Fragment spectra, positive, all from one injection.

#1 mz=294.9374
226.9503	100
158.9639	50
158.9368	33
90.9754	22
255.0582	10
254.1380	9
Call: Likely salt cluster ion: C4O4F6Na3+. Confidence 0.97. RT 594 s.

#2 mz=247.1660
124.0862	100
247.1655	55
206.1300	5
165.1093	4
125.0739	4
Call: Tentative composition C12H19N6+. Confidence 0.73. RT 594 s.
Fragment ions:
  124.0862 C6H10N3+
  247.1655 C12H19N6+ (precursor)

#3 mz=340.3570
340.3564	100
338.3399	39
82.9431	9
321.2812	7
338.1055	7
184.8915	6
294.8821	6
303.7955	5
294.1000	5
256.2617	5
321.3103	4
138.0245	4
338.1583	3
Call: The ion is C22H46NO+. A better scan would help confirm this. RT 520 s.

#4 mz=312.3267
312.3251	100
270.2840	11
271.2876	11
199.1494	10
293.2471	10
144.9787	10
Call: The ion is C20H42NO+. A better scan would help confirm this. RT 531 s.

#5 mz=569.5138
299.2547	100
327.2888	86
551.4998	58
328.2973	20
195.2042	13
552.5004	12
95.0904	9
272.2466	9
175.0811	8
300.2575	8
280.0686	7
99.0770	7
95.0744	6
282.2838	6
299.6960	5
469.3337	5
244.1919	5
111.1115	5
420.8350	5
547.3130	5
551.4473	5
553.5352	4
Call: Likely formula C35H68O5 ([M+H]+, ion C35H69O5+). A better scan would help confirm this. Confidence 0.70. RT 557 s.
Fragment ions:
  299.2547 C18H35O3+
  327.2888 C20H39O3+
  551.4998 C35H67O4+ (loss of H2O)

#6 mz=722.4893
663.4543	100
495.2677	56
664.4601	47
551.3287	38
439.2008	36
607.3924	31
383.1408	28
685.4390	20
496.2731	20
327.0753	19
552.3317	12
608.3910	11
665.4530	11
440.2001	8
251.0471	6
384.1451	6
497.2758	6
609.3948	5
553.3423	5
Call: Tentative composition C44H69NO5P+. Confidence 0.58. RT 553 s.
Fragment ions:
  327.0753 C18H16O4P+
  439.2008 C26H32O4P+
  440.2001 C25H31NO4P+
  495.2677 C30H40O4P+
  551.3287 C34H48O4P+
  553.3423 C34H50O4P+
  607.3924 C38H56O4P+
  608.3910 C37H55NO4P+
  663.4543 C42H64O4P+ (loss of C2H5NO)

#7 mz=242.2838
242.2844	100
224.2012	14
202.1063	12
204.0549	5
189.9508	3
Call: Tentative composition C16H36N+. RT 518 s.

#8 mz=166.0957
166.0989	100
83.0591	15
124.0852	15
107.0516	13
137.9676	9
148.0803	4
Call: Likely formula C8H11N3O ([M+H]+, ion C8H12N3O+). A better scan would help confirm this. Confidence 0.77. RT 524 s.
Fragment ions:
  83.0591 C4H7N2+ (loss of C4H5NO)
  124.0852 C6H10N3+ (loss of C2H2O)

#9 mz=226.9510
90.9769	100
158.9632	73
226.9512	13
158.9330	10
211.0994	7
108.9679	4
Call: Likely inorganic or metal-containing ion. Confidence 0.80. RT 595 s.

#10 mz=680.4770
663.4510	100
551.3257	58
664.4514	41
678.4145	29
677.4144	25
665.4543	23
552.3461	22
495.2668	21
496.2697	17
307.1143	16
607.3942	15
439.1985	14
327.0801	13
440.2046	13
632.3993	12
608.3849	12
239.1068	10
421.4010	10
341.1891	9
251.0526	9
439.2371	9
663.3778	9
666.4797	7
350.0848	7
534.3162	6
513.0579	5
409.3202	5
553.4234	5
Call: Tentative composition C42H67NO4P+. Confidence 0.58. RT 553 s.
Fragment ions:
  439.1985 C26H32O4P+
  439.2371 C27H36O3P+
  495.2668 C30H40O4P+
  551.3257 C34H48O4P+
  607.3942 C38H56O4P+ (loss of C4H11N)
  608.3849 C37H55NO4P+ (loss of C5H12)
  663.4510 C42H64O4P+ (loss of NH3)

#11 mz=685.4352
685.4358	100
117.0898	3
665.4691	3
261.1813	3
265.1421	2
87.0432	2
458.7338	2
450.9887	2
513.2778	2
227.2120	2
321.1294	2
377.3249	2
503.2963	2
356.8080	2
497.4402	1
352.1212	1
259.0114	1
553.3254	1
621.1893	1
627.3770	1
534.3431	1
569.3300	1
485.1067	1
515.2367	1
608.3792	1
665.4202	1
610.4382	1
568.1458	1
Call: Tentative composition C42H63NaO4P+. This ion alone may not settle the call. RT 551 s.

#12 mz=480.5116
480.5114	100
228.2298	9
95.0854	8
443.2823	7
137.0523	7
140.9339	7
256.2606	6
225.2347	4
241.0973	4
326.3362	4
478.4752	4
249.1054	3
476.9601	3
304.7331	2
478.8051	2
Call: Tentative composition C32H66NO+. A better scan would help confirm this. RT 547 s.

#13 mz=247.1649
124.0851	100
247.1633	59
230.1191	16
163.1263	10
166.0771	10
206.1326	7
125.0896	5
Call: Tentative composition C12H19N6+. A better scan would help confirm this. Confidence 0.90. RT 512 s.
Fragment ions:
  124.0851 C6H10N3+
  247.1633 C12H19N6+ (precursor)

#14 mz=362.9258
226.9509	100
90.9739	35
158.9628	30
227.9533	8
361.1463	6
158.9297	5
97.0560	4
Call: Likely inorganic or metal-containing ion. Confidence 0.80. RT 596 s.

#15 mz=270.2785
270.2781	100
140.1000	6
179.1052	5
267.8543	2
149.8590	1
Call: Tentative composition C17H36NO+. May be an in-source fragment. RT 528 s.

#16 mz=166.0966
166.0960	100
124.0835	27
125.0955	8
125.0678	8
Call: The ion is C8H12N3O+. A better scan would help confirm this. RT 588 s.

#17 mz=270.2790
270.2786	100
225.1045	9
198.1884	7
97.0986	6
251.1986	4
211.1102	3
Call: Tentative composition C17H36NO+. A better scan would help confirm this. RT 561 s.

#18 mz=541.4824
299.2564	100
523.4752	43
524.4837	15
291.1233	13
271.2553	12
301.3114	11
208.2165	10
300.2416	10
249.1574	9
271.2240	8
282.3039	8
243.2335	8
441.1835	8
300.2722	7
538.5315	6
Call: Tentative composition C33H65O5+. RT 529 s.
Fragment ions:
  243.2335 C15H31O2+
  271.2240 C16H31O3+
  299.2564 C18H35O3+
  301.3114 C19H41O2+
  523.4752 C33H63O4+ (loss of H2O)

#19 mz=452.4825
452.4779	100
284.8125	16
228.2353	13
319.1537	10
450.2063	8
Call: Tentative composition C30H62NO+. A better scan would help confirm this. RT 555 s.

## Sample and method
Source: Staphylococcus aureus
Acquired on: maXis
Preparation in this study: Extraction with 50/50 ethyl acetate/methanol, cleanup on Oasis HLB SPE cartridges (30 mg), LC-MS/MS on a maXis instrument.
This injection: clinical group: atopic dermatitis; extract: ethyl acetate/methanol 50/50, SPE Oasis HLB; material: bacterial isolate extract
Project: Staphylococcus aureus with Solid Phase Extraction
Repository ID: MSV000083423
